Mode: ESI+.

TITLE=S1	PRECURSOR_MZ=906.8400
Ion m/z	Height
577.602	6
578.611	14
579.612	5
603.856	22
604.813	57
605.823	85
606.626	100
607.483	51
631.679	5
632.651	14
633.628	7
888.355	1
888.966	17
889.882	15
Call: Tentative composition C57H110NO6+. What was isolated is the M+2 isotope of that ion. RT 28.7 min.

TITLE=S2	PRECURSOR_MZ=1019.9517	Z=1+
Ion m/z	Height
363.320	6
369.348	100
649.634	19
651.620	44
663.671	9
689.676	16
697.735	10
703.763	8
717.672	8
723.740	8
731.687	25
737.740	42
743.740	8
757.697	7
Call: Tentative composition C72H123O2+. A better scan would help confirm this. Some main peaks are unassigned, so the spectrum may be mixed. RT 29.3 min.

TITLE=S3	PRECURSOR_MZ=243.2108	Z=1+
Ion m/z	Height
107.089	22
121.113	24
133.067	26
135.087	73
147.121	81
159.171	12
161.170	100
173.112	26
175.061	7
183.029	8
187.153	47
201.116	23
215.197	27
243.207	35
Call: The ion is C18H27+. A better scan would help confirm this. Some main peaks are unassigned, so the spectrum may be mixed. RT 28.7 min.

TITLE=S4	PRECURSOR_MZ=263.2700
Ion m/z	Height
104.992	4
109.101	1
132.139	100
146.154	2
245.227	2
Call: Tentative composition C14H35N2O2+. (p = 0.74). RT 29.0 min.

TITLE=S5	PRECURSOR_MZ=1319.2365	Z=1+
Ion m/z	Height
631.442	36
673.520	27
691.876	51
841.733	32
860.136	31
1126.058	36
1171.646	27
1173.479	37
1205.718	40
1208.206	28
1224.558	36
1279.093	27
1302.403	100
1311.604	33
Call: Tentative composition C90H160NO4+. This ion alone may not settle the call. Some main peaks are unassigned, so the spectrum may be mixed. RT 29.3 min.

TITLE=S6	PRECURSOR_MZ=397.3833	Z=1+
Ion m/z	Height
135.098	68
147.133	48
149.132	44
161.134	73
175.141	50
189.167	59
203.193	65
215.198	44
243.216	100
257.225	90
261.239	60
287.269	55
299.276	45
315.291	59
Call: Tentative composition C29H49+. A better scan would help confirm this. Some main peaks are unassigned, so the spectrum may be mixed. RT 29.1 min.

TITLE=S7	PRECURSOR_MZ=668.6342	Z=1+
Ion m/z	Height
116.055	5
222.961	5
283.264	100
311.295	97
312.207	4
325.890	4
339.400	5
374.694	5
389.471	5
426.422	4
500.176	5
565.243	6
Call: Tentatively the lipid CE 18:1 (C45H78O2, [M+NH4]+). (p = 0.56). RT 29.4 min.

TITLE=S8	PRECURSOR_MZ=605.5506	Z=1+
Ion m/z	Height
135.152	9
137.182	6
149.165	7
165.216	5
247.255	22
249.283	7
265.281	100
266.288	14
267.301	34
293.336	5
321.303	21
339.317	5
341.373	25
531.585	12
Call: Tentative composition C39H73O4+. A better scan would help confirm this. RT 28.8 min.

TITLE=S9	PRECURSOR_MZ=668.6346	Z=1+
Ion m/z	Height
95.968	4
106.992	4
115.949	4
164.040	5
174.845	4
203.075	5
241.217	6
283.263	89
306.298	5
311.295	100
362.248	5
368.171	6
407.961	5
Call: Fragments: 311.295 C20H39O2+, 283.263 C18H35O2+, 241.217 C15H29O2+. Tentative composition C45H82NO2+. (p = 0.71). RT 29.3 min.

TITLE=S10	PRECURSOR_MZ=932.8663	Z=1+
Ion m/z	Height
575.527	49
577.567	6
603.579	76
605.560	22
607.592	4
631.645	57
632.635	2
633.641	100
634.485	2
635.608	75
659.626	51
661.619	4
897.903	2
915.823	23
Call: Tentative composition C59H114NO6+. A better scan would help confirm this. RT 29.6 min.

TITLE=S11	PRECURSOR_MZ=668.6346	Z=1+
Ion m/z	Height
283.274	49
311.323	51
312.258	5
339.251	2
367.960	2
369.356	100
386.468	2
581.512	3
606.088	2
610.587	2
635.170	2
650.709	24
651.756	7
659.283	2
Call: The ion is C45H82NO2+. A better scan would help confirm this. Some main peaks are unassigned, so the spectrum may be mixed. RT 29.3 min.

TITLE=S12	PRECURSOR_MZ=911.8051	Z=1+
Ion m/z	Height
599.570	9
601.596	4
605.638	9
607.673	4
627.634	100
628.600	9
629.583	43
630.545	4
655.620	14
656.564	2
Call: The ion is C57H108NaO6+. A better scan would help confirm this. RT 29.5 min.

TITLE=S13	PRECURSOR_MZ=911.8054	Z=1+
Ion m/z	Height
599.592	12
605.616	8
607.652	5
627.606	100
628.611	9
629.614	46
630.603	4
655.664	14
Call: C57H108NaO6+; most likely C57H108O6 as [M+Na]+. No structure assigned. Class: Glycerolipids. A better scan would help confirm this. (p = 0.81). RT 29.6 min.

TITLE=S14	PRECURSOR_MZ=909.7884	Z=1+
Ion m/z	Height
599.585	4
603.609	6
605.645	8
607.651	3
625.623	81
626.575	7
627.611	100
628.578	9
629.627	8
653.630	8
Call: C57H106NaO6+; most likely C57H106O6 as [M+Na]+. No structure assigned. A better scan would help confirm this. (p = 0.89). RT 28.8 min.

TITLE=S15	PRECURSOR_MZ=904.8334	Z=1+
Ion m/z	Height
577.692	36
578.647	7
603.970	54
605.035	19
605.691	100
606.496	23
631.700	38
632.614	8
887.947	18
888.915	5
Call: Tentative composition C57H110NO6+. RT 28.7 min.

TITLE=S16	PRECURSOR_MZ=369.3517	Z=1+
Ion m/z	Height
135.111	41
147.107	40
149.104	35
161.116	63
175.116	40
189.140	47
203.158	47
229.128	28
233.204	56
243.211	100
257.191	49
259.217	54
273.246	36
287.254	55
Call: Tentative composition C27H45+. Some main peaks are unassigned, so the spectrum may be mixed. RT 28.8 min.

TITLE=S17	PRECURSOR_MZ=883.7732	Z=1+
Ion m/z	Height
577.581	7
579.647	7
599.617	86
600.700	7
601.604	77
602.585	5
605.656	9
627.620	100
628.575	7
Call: The ion is C55H104NaO6+. A better scan would help confirm this. RT 28.9 min.

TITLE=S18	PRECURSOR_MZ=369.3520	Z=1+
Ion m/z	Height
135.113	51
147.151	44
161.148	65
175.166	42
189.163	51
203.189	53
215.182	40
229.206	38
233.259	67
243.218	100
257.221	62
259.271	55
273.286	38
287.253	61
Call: Tentative composition C27H45+. A better scan would help confirm this. Some main peaks are unassigned, so the spectrum may be mixed. RT 29.1 min.

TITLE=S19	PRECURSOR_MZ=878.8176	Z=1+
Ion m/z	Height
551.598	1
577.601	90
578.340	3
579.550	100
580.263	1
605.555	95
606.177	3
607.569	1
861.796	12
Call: The ion is C55H108NO6+. RT 28.9 min.

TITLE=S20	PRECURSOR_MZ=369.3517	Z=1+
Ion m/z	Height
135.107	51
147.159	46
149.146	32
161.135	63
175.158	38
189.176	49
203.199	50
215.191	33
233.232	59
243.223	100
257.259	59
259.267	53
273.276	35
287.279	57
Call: The ion is C27H45+. A better scan would help confirm this. Some main peaks are unassigned, so the spectrum may be mixed. RT 28.9 min.

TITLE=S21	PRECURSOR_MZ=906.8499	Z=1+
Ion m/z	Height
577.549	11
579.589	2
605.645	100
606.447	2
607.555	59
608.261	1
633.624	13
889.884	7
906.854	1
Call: Tentative composition C57H112NO6+. A better scan would help confirm this. (p = 0.72). RT 29.6 min.

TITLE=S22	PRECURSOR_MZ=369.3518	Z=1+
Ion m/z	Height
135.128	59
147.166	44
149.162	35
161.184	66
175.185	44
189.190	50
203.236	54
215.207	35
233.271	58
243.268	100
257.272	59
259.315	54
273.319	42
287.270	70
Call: The ion is C27H45+. A better scan would help confirm this. Some main peaks are unassigned, so the spectrum may be mixed. RT 29.6 min.

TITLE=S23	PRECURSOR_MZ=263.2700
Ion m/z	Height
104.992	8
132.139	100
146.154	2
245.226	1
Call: Tentative composition C14H35N2O2+. (p = 0.74). RT 29.6 min.

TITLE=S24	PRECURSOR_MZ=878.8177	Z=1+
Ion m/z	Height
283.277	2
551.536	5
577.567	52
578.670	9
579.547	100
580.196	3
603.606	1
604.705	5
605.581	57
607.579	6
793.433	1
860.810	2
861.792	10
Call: Tentative composition C55H108NO6+. RT 29.1 min.

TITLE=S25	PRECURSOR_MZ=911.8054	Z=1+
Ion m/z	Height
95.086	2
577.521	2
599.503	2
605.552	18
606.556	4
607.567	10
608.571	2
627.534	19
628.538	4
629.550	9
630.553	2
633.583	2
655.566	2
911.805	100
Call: Assigned ions: 655.566 C41H76NaO4+, 627.534 C39H72NaO4+, 599.503 C37H68NaO4+. C57H108NaO6+; most likely C57H108O6 as [M+Na]+. No structure assigned. Class: Glycerolipids. (p = 0.87). RT 29.6 min.

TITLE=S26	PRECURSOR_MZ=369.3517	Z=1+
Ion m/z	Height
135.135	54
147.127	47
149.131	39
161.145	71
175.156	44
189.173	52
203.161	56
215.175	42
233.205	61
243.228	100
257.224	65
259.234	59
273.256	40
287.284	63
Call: Tentative composition C27H45+. A better scan would help confirm this. Some main peaks are unassigned, so the spectrum may be mixed. RT 29.3 min.

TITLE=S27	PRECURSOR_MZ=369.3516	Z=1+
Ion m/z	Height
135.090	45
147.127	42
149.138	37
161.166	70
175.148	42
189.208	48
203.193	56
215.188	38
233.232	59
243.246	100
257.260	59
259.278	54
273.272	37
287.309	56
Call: Tentative composition C27H45+. A better scan would help confirm this. Some main peaks are unassigned, so the spectrum may be mixed. RT 29.4 min.

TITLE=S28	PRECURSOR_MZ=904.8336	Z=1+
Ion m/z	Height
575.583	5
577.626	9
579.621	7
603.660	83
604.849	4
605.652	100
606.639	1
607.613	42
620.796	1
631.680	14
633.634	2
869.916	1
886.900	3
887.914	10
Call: Tentative composition C57H110NO6+. A better scan would help confirm this. RT 29.0 min.

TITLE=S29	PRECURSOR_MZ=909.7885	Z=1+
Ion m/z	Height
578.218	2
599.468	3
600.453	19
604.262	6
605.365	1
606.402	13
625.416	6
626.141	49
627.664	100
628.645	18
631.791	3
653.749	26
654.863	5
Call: The ion is C57H106NaO6+. A better scan would help confirm this. RT 28.7 min.

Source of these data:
Organism: Homo sapiens
Acquired on: LTQ Velos ETD
Study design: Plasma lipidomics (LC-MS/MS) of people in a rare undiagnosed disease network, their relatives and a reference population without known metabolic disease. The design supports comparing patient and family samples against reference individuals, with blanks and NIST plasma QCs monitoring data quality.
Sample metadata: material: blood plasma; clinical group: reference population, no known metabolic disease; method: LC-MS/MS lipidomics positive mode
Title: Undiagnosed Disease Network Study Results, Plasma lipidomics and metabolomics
